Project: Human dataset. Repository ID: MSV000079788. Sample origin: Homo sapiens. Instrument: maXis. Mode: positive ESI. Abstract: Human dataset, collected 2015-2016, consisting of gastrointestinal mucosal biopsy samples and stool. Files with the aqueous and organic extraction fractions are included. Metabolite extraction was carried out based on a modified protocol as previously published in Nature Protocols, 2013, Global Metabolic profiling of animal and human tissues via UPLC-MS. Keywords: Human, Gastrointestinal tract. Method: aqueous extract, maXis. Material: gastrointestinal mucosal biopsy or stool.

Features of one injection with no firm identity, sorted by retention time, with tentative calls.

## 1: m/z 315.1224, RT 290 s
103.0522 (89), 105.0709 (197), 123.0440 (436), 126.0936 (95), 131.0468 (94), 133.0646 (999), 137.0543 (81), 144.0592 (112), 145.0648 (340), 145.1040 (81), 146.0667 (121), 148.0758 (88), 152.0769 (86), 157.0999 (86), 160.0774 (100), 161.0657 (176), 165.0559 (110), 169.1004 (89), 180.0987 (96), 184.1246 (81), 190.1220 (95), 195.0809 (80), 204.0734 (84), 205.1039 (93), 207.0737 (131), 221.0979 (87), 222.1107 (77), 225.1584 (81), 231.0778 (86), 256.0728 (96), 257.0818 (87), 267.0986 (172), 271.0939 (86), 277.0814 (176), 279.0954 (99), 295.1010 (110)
C18H19O5+; most likely C18H18O5 as [M+H]+. No structure assigned. Estimated probability 0.80.
Fragment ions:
  257.0818 C15H13O4+
  195.0809 C14H11O+
  169.1004 C13H13+
  145.0648 C10H9O+
  133.0646 C9H9O+
  123.0440 C7H7O2+
Candidates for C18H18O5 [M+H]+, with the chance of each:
  14% 5-Hydroxyenterolactone, O=C1OCC(Cc2cccc(O)c2)C1Cc1cc(O)cc(O)c1
  11% 6-Hydroxyenterolactone, O=C1OCC(Cc2cccc(O)c2)C1Cc1cc(O)ccc1O
  8% 4-Hydroxyenterolactone, O=C1OCC(Cc2cccc(O)c2)C1Cc1ccc(O)c(O)c1
  67% other

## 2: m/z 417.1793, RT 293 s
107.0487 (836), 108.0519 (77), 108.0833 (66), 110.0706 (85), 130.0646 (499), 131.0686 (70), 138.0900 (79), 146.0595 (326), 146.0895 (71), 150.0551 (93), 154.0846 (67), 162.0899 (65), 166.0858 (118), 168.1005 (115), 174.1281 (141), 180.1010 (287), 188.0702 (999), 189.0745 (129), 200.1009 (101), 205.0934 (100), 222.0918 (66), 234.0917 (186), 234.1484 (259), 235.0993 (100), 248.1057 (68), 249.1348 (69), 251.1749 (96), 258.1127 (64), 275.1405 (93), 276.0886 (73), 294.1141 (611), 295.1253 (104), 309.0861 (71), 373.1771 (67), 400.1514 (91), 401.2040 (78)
C25H25N2O4+; most likely C25H24N2O4 as [M+H]+. No structure assigned. A better scan would help confirm this. Estimated probability 0.92.
Fragment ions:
  309.0861 C17H13N2O4+
  294.1141 C18H16NO3+
  275.1405 C15H19N2O3+
  258.1127 C15H16NO3+
  248.1057 C17H14NO+
  234.0917 C16H12NO+
  222.0918 C15H12NO+
  188.0702 C11H10NO2+
  180.1010 C10H14NO2+
  174.1281 C12H16N+
  166.0858 C9H12NO2+
  150.0551 C8H8NO2+
  146.0595 C9H8NO+
  130.0646 C9H8N+
  107.0487 C7H7O+

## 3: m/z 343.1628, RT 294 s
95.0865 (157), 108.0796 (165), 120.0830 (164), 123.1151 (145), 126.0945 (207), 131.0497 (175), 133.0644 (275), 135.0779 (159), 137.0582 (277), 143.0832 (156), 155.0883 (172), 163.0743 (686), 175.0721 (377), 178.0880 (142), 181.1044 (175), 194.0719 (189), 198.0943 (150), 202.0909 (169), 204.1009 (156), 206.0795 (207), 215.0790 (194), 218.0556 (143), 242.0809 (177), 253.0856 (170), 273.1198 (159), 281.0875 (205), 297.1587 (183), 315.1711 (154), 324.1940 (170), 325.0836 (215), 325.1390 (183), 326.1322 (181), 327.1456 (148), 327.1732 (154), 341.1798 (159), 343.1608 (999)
C17H24N2NaO4+; most likely C17H24N2O4 as [M+Na]+. No structure assigned. This ion alone may not settle the call. Estimated probability 0.86.
Fragment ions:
  343.1608 C17H24N2NaO4+ precursor
  327.1456 C17H22NNaO4+•
  297.1587 C16H22N2NaO2+
  273.1198 C13H18N2NaO3+
  242.0809 C14H12NO3+
  218.0556 C10H11NaO4+•
  215.0790 C10H12N2NaO2+
  206.0795 C9H13NNaO3+
  204.1009 C12H14NO2+
  194.0719 C14H10O+•
  163.0743 C10H11O2+
  137.0582 C6H10NaO2+
  135.0779 C7H12NaO+
  133.0644 C9H9O+
  131.0497 C9H7O+
  95.0865 C7H11+

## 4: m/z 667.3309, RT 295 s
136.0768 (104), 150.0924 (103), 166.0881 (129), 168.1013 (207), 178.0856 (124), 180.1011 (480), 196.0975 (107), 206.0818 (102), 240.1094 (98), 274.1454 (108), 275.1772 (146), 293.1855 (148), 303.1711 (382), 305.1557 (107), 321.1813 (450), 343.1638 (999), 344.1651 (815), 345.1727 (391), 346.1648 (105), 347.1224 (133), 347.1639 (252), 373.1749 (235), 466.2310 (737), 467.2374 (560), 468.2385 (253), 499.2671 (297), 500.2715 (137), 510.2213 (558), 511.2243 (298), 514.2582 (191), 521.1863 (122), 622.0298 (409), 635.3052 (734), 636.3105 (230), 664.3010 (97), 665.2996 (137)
Losses from the precursor: CH4O to 635.3052. No formula scored well. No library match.

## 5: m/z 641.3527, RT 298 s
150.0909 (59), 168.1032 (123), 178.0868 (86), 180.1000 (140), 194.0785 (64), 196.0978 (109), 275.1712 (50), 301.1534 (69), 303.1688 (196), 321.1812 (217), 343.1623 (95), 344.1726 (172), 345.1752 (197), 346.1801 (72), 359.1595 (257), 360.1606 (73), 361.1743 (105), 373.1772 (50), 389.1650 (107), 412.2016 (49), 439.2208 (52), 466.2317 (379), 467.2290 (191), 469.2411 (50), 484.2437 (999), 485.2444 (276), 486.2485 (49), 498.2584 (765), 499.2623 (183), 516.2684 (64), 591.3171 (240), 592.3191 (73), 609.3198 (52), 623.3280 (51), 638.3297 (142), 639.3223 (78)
Tentative composition C34H49N4O8+. This ion alone may not settle the call. Estimated probability 0.71.
Fragment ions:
  591.3171 C33H43N4O6+
  516.2684 C27H38N3O7+
  498.2584 C27H36N3O6+
  484.2437 C26H34N3O6+
  467.2290 C25H31N4O5+
  466.2317 C26H32N3O5+
  389.1650 C15H25N4O8+
  373.1772 C20H25N2O5+
  361.1743 C19H25N2O5+
  359.1595 C19H23N2O5+
  345.1752 C14H25N4O6+
  344.1726 C19H24N2O4+•
  321.1812 C17H25N2O4+
  303.1688 C17H23N2O3+
  301.1534 C17H21N2O3+
  275.1712 C11H23N4O4+
  196.0978 C10H14NO3+
  178.0868 C10H12NO2+
  150.0909 C9H12NO+

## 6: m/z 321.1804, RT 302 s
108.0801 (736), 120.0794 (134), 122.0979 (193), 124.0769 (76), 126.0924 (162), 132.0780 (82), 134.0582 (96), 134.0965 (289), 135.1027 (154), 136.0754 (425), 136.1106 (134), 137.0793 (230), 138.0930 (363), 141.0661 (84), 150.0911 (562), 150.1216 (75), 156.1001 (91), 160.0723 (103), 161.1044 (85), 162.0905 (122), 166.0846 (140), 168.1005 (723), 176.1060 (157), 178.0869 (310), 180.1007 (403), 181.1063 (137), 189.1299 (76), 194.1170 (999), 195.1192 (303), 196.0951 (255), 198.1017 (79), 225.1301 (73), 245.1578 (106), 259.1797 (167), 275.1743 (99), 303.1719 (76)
C17H25N2O4+; most likely C17H24N2O4 as [M+H]+. No structure assigned. Estimated probability 0.85.
Fragment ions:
  303.1719 C17H23N2O3+
  275.1743 C16H23N2O2+
  259.1797 C16H23N2O+
  194.1170 C11H16NO2+
  180.1007 C10H14NO2+
  178.0869 C10H12NO2+
  176.1060 C11H14NO+
  162.0905 C10H12NO+
  150.0911 C9H12NO+
  141.0661 C6H9N2O2+
  136.0754 C8H10NO+
  134.0965 C9H12N+
  108.0801 C7H10N+

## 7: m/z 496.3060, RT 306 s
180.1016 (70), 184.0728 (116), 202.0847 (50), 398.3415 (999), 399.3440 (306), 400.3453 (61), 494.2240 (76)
Tentative composition C27H46NO5S+. Estimated probability 0.52.
Fragment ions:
  398.3415 C27H44NO+
  184.0728 C9H12O4+•
  180.1016 C10H14NO2+

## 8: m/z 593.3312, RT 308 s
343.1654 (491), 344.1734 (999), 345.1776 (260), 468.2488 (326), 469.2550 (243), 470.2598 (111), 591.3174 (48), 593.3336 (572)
C33H45N4O6+; most likely C33H44N4O6 as [M+H]+. No structure assigned. Likely class: Tetrapyrroles and derivatives. Estimated probability 0.88.
Fragment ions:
  593.3336 C33H45N4O6+ precursor
  469.2550 C26H35N3O5+•
  468.2488 C26H34N3O5+
  344.1734 C19H24N2O4+•
  343.1654 C19H23N2O4+
Candidates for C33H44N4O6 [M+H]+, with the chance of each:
  12% CCC1=C(C)C(=O)NC1CC1=NC(=Cc2[nH]c(CC3NC(=O)C(CC)C3C)c(C)c2CCC(=O)O)C(CCC(=O)O)=C1C (in silico)
  4% CCC=C(C)C(Cc1[nH]c(C=C2N=C(CC3NC(=O)C(C)=C3CC)C(C)=C2CCC(=O)O)c(CCC(=O)O)c1C)NC=O
  84% other

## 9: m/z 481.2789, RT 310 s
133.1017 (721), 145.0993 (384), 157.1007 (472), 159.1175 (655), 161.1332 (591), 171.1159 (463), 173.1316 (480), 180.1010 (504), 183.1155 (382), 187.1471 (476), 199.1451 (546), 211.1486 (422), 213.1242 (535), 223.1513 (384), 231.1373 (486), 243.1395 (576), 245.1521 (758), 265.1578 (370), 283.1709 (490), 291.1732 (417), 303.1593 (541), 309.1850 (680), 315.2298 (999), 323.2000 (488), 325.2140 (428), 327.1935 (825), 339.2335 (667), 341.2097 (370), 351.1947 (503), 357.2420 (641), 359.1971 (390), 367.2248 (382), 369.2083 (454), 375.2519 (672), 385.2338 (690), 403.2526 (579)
Tentative composition C26H41O8+. Estimated probability 0.76.
Fragment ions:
  375.2519 C23H35O4+
  367.2248 C24H31O3+
  357.2420 C23H33O3+
  351.1947 C23H27O3+
  339.2335 C23H31O2+
  315.2298 C21H31O2+
  303.1593 C18H23O4+
  245.1521 C16H21O2+
  231.1373 C15H19O2+
  211.1486 C16H19+
  187.1471 C14H19+
  173.1316 C13H17+
  171.1159 C13H15+
  161.1332 C12H17+
  159.1175 C12H15+
  157.1007 C12H13+
  133.1017 C10H13+

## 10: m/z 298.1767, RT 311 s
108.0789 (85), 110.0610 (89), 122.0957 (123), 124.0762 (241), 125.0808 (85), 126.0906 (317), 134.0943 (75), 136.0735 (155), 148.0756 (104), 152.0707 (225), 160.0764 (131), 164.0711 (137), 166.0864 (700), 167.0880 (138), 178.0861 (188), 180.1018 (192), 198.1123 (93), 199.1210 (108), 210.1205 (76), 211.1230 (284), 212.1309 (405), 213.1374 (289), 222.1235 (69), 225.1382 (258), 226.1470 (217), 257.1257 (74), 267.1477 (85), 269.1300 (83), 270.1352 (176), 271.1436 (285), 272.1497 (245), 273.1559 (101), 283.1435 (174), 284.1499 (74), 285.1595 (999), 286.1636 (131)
By mass alone: 152.0707 C8H10NO2+, 124.0762 C7H10NO+, 122.0957 C8H12N+. No formula scored well. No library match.

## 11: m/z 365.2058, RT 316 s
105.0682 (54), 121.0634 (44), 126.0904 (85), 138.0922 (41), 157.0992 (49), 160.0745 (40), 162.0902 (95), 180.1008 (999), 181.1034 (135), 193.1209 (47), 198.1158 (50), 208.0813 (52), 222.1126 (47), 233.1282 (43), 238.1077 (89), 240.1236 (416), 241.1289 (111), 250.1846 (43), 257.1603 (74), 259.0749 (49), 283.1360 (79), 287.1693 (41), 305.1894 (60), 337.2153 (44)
Tentative composition C19H29N2O5+. A better scan would help confirm this. Estimated probability 0.78.
Fragment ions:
  240.1236 C12H18NO4+
  238.1077 C12H16NO4+
  233.1282 C13H17N2O2+
  222.1126 C12H16NO3+
  180.1008 C10H14NO2+
  138.0922 C8H12NO+
  126.0904 C7H12NO+

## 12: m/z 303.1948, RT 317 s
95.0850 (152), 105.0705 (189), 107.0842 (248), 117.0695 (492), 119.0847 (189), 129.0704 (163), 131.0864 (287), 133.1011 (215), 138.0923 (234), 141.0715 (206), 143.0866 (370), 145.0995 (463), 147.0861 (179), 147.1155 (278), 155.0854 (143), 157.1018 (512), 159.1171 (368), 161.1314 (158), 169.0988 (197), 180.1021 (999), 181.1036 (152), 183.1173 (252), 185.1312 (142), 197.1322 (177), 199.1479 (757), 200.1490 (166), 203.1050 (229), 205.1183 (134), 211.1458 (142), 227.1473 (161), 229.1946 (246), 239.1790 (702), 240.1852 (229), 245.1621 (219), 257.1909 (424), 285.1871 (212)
Composition C19H27O3+; not identified further.

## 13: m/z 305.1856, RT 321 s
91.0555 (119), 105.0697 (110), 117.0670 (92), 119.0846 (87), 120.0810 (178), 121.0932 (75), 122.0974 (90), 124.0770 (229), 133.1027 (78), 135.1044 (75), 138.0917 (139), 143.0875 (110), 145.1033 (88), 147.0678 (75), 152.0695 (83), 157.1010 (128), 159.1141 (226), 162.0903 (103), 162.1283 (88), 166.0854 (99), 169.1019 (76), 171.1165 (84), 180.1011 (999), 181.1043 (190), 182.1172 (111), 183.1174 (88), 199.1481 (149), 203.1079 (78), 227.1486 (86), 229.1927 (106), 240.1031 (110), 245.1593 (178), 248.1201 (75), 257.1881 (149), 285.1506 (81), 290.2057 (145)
Tentative composition C17H25N2O3+. Estimated probability 0.59.
Fragment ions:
  199.1481 C15H19+
  183.1174 C14H15+
  182.1172 C10H16NO2+
  180.1011 C10H14NO2+
  171.1165 C13H15+
  169.1019 C13H13+
  166.0854 C9H12NO2+
  162.1283 C11H16N+
  162.0903 C10H12NO+
  157.1010 C12H13+
  138.0917 C8H12NO+
  120.0810 C8H10N+
  119.0846 C9H11+
  105.0697 C8H9+

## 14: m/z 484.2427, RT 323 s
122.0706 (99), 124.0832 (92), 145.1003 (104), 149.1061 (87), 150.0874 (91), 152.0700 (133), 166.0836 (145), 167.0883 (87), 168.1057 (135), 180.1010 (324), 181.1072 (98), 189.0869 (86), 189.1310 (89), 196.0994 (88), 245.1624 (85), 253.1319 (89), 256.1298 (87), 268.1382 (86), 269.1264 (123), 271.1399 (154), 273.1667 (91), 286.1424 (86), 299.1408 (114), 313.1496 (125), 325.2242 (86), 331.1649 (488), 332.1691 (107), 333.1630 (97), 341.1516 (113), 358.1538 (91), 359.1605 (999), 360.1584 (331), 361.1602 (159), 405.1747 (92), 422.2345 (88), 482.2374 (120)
Tentative composition C26H34N3O6+. A better scan would help confirm this. Estimated probability 0.74.
Fragment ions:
  360.1584 C23H22NO3+
  359.1605 C19H23N2O5+
  331.1649 C18H23N2O4+
  286.1424 C17H20NO3+
  271.1399 C13H21NO5+•
  269.1264 C13H19NO5+•
  256.1298 C11H18N3O4+
  253.1319 C16H17N2O+
  189.0869 C7H13N2O4+
  180.1010 C10H14NO2+
  152.0700 C8H10NO2+
  150.0874 C4H12N3O3+
  145.1003 C11H13+
  122.0706 C6H8N3+

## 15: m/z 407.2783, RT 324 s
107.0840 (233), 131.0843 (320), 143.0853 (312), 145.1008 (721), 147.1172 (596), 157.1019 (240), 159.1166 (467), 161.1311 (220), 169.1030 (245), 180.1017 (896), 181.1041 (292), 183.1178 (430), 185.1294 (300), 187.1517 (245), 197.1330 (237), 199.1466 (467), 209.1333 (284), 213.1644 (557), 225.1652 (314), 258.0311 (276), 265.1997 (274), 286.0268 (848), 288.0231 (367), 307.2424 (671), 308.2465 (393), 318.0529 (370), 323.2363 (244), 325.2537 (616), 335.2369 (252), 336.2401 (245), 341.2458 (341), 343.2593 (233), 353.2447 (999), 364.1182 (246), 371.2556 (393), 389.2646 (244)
Losses from the precursor: 2 H2O to 371.2556. By mass alone: 159.1166 C12H15+, 157.1019 C12H13+, 147.1172 C11H15+, 145.1008 C11H13+, 143.0853 C11H11+. No formula scored well. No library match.
